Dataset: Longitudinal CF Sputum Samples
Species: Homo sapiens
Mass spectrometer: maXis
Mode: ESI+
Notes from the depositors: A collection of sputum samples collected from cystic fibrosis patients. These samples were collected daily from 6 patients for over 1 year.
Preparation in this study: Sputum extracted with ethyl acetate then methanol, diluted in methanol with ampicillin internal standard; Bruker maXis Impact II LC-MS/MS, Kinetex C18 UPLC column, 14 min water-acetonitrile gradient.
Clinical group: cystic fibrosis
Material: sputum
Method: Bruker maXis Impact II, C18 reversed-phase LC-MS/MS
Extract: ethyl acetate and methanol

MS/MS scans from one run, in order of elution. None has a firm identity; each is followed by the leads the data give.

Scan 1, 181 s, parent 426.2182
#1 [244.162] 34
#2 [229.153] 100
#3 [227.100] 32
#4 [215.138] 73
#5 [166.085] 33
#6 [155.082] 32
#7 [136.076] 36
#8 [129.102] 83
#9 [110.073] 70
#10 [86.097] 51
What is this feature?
Low-mass fragments fit 155.082 C7H11N2O2+, 129.102 C6H13N2O+, 86.097 C5H12N+. Often a marker: 86.097 (leucine or isoleucine immonium); isomers are possible. No confident formula. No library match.

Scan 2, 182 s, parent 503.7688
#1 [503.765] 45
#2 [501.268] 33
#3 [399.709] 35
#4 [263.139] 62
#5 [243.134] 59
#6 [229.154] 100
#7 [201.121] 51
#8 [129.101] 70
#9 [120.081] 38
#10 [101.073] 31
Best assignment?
Low-mass fragments fit 120.081 C8H10N+. Often a marker: 120.081 (phenylalanine immonium); isomers are possible. No confident formula. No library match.

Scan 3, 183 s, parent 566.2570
#1 [384.150] 62 [C15H22N5O7+ (loss of C12H15Na)]
#2 [306.143] 80
#3 [244.090] 72 [C7H15N3NaO5+]
#4 [226.082] 41 [C9H12N3O4+]
#5 [216.097] 100 [C8H14N3O4+]
#6 [201.122] 38 [C9H17N2O3+]
#7 [199.071] 38 [C8H11N2O4+]
#8 [166.086] 58 [C9H12NO2+]
#9 [129.104] 52
#10 [113.070] 57 [C5H9N2O+]
Which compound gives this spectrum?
Ion formula probably C27H37N5NaO7+. This ion alone may not settle the call.

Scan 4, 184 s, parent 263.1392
#1 [146.060] 29 [C9H8NO+ (loss of C5H11NO2)]
#2 [144.079] 28
#3 [132.082] 27
#4 [130.065] 15 [C9H8N+ (loss of C5H11NO3)]
#5 [120.080] 100 [C8H10N+ (loss of C6H9NO3)]
#6 [118.064] 35 [C8H8N+ (loss of C6H11NO3)]
#7 [116.071] 20 [C5H10NO2+ (loss of C9H9NO)]
#8 [103.053] 58 [C8H7+ (loss of C6H12N2O3)]
#9 [91.055] 38 [C7H7+ (loss of C7H12N2O3)]
#10 [84.081] 15 [C5H10N+ (loss of C9H9NO3)]
Which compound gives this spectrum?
C14H19N2O3+; most likely C14H18N2O3 as [M+H]+. No structure assigned. This scan alone may not settle the call.

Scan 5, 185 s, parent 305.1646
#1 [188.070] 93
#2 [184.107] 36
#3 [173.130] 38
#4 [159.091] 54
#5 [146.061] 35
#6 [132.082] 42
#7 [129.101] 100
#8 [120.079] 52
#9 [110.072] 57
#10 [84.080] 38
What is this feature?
Low-mass fragments fit 159.091 C10H11N2+, 84.080 C5H10N+. Often a marker: 159.091 (tryptophan immonium), 84.080 (lysine or pipecolate immonium); isomers are possible. No confident formula. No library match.

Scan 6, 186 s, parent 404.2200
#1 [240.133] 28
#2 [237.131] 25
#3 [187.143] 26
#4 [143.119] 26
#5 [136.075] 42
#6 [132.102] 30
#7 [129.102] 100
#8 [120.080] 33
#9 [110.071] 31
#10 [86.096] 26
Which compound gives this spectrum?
Low-mass fragments fit 136.075 C8H10NO+, 132.102 C6H14NO2+, 129.102 C6H13N2O+, 120.080 C8H10N+, 110.071 C5H8N3+, 86.096 C5H12N+. Often a marker: 136.075 (tyrosine immonium), 120.080 (phenylalanine immonium), 110.071 (histidine immonium); isomers are possible. No confident formula. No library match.

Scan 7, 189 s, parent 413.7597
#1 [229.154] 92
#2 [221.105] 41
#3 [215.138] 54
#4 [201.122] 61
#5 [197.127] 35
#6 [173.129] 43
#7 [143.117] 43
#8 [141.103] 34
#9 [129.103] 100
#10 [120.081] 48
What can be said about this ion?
Low-mass fragments fit 129.103 C6H13N2O+, 120.081 C8H10N+. Often a marker: 120.081 (phenylalanine immonium); isomers are possible. No confident formula. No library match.

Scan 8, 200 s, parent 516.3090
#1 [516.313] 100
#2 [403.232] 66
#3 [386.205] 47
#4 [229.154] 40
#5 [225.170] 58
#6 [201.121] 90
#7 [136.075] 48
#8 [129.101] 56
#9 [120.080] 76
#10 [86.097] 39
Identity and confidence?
Low-mass fragments fit 136.075 C8H10NO+, 86.097 C5H12N+. Often a marker: 136.075 (tyrosine immonium), 86.097 (leucine or isoleucine immonium); isomers are possible. No confident formula. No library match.

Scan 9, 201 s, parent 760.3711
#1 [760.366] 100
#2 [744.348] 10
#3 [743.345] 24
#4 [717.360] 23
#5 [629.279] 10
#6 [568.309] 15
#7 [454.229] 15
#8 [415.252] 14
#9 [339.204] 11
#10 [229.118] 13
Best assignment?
Losses from the precursor: NH3 to 743.345. No confident formula. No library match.

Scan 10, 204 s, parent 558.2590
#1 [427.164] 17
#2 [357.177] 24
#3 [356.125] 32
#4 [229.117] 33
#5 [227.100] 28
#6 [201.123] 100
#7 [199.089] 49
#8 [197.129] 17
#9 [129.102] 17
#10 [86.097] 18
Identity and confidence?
No confident formula. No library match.

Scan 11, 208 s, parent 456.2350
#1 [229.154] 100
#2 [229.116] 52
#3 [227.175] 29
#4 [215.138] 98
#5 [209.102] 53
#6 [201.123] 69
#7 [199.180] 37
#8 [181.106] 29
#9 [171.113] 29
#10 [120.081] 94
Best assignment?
Low-mass fragments fit 171.113 C8H15N2O2+. No confident formula. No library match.

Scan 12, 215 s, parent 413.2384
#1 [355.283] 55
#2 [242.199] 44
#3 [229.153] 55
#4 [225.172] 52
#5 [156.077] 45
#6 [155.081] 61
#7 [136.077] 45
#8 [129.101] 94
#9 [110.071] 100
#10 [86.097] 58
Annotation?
Low-mass fragments fit 156.077 C6H10N3O2+, 155.081 C7H11N2O2+, 110.071 C5H8N3+. Often a marker: 110.071 (histidine immonium); isomers are possible. No confident formula. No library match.

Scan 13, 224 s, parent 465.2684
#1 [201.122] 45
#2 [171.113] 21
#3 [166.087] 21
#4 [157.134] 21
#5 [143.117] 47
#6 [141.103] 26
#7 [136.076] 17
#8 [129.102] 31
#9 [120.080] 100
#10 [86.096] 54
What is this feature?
Low-mass fragments fit 136.076 C8H10NO+, 129.102 C6H13N2O+, 120.080 C8H10N+, 86.096 C5H12N+. Often a marker: 136.076 (tyrosine immonium), 120.080 (phenylalanine immonium), 86.096 (leucine or isoleucine immonium); isomers are possible. No confident formula. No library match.

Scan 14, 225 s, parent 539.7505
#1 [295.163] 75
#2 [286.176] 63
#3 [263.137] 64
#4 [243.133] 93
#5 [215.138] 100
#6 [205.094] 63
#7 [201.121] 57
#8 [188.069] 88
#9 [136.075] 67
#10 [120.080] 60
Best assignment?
Low-mass fragments fit 120.080 C8H10N+. Often a marker: 120.080 (phenylalanine immonium); isomers are possible. No confident formula. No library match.

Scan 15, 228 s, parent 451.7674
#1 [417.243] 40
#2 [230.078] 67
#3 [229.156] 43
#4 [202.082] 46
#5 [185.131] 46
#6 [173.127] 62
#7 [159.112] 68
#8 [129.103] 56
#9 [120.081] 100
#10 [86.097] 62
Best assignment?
Low-mass fragments fit 120.081 C8H10N+, 86.097 C5H12N+. Often a marker: 120.081 (phenylalanine immonium); isomers are possible. No confident formula. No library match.

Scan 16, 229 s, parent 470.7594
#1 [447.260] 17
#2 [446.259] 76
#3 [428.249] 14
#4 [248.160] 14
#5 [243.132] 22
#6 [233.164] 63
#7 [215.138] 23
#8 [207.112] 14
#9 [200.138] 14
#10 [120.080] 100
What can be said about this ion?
Low-mass fragments fit 120.080 C8H10N+. Often a marker: 120.080 (phenylalanine immonium); isomers are possible. No confident formula. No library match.

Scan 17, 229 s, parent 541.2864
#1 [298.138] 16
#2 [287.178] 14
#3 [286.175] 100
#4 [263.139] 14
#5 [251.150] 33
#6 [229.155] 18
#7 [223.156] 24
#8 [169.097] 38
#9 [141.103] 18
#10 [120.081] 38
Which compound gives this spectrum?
Low-mass fragments fit 169.097 C8H13N2O2+, 120.081 C8H10N+. Often a marker: 120.081 (phenylalanine immonium); isomers are possible. No confident formula. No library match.

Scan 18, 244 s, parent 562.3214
#1 [398.164] 31
#2 [380.146] 28 [C17H22N3O7+ (loss of C11H22N2)]
#3 [287.134] 29 [C11H19N4O5+]
#4 [270.107] 26 [C11H16N3O5+]
#5 [251.102] 28 [C12H15N2O4+]
#6 [223.107] 100 [C11H15N2O3+]
#7 [173.125] 16
#8 [136.075] 21 [C8H10NO+]
#9 [132.101] 19 [C6H14NO2+]
#10 [120.081] 35 [C8H10N+]
Annotation?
C28H44N5O7+; most likely C28H43N5O7 as [M+H]+. No structure assigned. Class: Polypeptides. This scan alone may not settle the call.
Chance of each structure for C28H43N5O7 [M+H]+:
CCC(C)C(NC(=O)C(CO)NC(=O)C1CCCN1C(=O)C(N)Cc1ccccc1)C(=O)NC(C(=O)O)C(C)C (in silico) (0.06)
CC(C)CC(NC(=O)C(CO)NC(=O)C1CCCN1C(=O)C(N)Cc1ccccc1)C(=O)NC(C(=O)O)C(C)C (in silico) (0.05)
not listed (0.89)

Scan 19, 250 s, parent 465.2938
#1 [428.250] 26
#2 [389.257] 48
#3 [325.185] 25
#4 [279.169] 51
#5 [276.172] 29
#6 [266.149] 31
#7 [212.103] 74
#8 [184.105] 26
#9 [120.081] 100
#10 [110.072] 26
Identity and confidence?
Low-mass fragments fit 120.081 C8H10N+. Often a marker: 120.081 (phenylalanine immonium); isomers are possible. No confident formula. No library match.

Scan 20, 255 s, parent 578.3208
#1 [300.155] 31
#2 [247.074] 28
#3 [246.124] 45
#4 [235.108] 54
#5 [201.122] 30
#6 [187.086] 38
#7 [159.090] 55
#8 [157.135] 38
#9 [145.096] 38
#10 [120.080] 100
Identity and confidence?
Low-mass fragments fit 145.096 C6H13N2O2+, 120.080 C8H10N+. Often a marker: 120.080 (phenylalanine immonium); isomers are possible. No confident formula. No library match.

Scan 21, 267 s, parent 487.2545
#1 [231.110] 20
#2 [229.154] 100 [C11H21N2O3+]
#3 [216.116] 17
#4 [201.121] 18
#5 [199.181] 18
#6 [197.129] 19
#7 [169.135] 40
#8 [169.096] 35 [C8H13N2O2+]
#9 [141.101] 23
#10 [120.081] 74 [C8H10N+]
What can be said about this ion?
Ion formula probably C25H35N4O6+.

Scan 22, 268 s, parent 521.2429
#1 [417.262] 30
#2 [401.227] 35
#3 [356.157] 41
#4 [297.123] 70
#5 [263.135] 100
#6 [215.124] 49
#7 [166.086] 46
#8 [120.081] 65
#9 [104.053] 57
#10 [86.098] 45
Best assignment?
Low-mass fragments fit 120.081 C8H10N+. Often a marker: 120.081 (phenylalanine immonium); isomers are possible. No confident formula. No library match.

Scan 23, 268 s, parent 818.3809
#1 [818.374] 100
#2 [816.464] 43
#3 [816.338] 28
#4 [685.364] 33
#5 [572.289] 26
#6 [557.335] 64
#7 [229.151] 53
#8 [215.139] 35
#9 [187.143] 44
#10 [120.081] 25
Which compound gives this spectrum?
Low-mass fragments fit 120.081 C8H10N+. Often a marker: 120.081 (phenylalanine immonium); isomers are possible. No confident formula. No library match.

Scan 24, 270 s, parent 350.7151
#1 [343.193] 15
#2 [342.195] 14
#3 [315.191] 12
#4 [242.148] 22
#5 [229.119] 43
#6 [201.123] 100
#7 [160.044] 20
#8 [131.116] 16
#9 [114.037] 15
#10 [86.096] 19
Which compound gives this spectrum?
Low-mass fragments fit 86.096 C5H12N+. Often a marker: 86.096 (leucine or isoleucine immonium); isomers are possible. No confident formula. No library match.

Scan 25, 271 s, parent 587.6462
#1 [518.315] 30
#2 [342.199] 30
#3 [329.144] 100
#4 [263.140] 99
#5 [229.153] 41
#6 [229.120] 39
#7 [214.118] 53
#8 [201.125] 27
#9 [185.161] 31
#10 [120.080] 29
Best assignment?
Low-mass fragments fit 120.080 C8H10N+. Often a marker: 120.080 (phenylalanine immonium); isomers are possible. No confident formula. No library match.

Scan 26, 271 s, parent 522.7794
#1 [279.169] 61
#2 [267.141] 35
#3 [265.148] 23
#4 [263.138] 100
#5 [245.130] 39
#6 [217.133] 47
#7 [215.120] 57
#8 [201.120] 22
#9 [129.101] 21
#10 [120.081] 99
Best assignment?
Low-mass fragments fit 120.081 C8H10N+. Often a marker: 120.081 (phenylalanine immonium); isomers are possible. No confident formula. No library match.

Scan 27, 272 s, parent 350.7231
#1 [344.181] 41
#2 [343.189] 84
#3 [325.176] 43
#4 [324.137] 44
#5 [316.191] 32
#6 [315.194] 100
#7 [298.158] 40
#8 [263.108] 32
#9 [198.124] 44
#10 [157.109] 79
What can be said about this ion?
No confident formula. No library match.

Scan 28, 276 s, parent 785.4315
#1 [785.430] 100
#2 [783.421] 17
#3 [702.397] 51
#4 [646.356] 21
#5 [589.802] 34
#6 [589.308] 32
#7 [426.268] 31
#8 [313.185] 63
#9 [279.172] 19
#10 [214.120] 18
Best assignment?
No confident formula. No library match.

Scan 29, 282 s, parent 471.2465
#1 [417.254] 33
#2 [389.267] 16
#3 [361.173] 13
#4 [313.154] 27
#5 [270.184] 15 [C18H24NO+]
#6 [227.178] 32
#7 [166.083] 24 [C7H13NNaO2+]
#8 [121.085] 20
#9 [120.081] 100 [C8H10N+]
#10 [112.087] 16
Identity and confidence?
Ion formula probably C24H36N2NaO6+. This scan alone may not settle the call.

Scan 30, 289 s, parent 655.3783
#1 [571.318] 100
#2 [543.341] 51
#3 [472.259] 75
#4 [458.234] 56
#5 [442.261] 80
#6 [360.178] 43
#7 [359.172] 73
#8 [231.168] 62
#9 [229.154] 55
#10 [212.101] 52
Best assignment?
No confident formula. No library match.
